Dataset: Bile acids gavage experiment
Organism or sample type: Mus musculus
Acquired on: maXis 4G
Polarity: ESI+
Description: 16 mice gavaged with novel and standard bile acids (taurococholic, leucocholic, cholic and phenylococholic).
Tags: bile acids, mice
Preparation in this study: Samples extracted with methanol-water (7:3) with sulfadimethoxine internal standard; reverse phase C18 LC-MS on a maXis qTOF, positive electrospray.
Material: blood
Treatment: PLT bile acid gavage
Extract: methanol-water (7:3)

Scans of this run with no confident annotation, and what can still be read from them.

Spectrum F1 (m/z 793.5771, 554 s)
98.9902 / 3%,
103.0792 / 8%,
104.1102 / 4%,
133.0887 / 7%,
147.1036 / 3%,
177.1122 / 6%,
184.0738 / 100%,
185.0815 / 6% C9H13O4+,
191.1265 / 3%,
219.1599 / 5% C11H23O4+,
239.8068 / 4%,
246.1412 / 4%,
259.1626 / 3%,
447.3230 / 3%,
605.5564 / 6%,
606.5449 / 6% C38H72NO4+,
627.5381 / 3%,
649.5048 / 4%,
651.5353 / 3%,
652.5439 / 6% C39H75NO4P+,
653.5496 / 7%,
747.4929 / 7%,
780.5521 / 6%,
789.5463 / 21%,
790.5475 / 21%,
791.4622 / 6%,
791.5461 / 16%,
793.5729 / 10%
-> Best ion formula, uncertain: C45H82N2O7P+. This ion alone may not settle the call. Estimated probability 0.59.

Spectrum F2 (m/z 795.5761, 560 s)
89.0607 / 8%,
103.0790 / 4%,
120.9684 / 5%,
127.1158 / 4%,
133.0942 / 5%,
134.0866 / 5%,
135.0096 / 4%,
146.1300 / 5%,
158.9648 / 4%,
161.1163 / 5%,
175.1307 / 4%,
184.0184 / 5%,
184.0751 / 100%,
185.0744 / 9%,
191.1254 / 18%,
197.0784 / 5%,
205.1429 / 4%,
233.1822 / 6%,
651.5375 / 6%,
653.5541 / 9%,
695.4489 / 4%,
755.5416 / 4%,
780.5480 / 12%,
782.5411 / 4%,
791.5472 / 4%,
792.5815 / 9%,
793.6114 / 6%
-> Formula: undetermined. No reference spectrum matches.

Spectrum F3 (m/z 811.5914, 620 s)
134.9998 / 3%,
146.9802 / 11%,
184.0745 / 100%,
185.0827 / 6%,
186.0741 / 4%,
199.0937 / 4%,
207.9954 / 4%,
226.9496 / 12%,
267.1750 / 3%,
353.1597 / 3%,
361.1875 / 3%,
385.2692 / 5%,
623.4910 / 5%,
626.5239 / 4%,
628.5240 / 3%,
671.5021 / 6% C38H72O7P+,
673.5148 / 4%,
742.5230 / 4%,
744.5582 / 3%,
748.5117 / 4%,
751.4619 / 4%,
751.5073 / 4%,
753.4632 / 3%,
785.1390 / 3%,
808.5288 / 4%,
808.5696 / 7%,
809.5703 / 4%,
811.5899 / 4% precursor
-> Best ion formula, uncertain: C45H84N2O8P+. Estimated probability 0.76.

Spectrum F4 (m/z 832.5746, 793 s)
86.1044 / 4%,
141.1400 / 4%,
143.1110 / 4%,
146.9848 / 24% C4H4O4P+,
147.0961 / 4%,
160.1401 / 6%,
168.0680 / 4%,
184.0750 / 100%,
185.0838 / 6%,
188.1252 / 5%,
200.9607 / 4%,
207.9988 / 65%,
397.1982 / 4%,
555.0353 / 4%,
585.4325 / 4%,
649.5207 / 20%,
651.5482 / 14%,
652.5104 / 5%,
652.5517 / 6%,
652.6153 / 6%,
762.5162 / 7%,
769.5203 / 4% C46H74O7P+,
773.5139 / 14% C45H74O8P+,
774.5142 / 6% C44H73NO8P+,
775.4549 / 5%,
776.5829 / 7%,
830.5258 / 4%,
832.5854 / 14% precursor
-> Probably PC 40:7, C48H82NO8P, as [M+H]+. A better scan would help confirm this. Estimated probability 0.75.
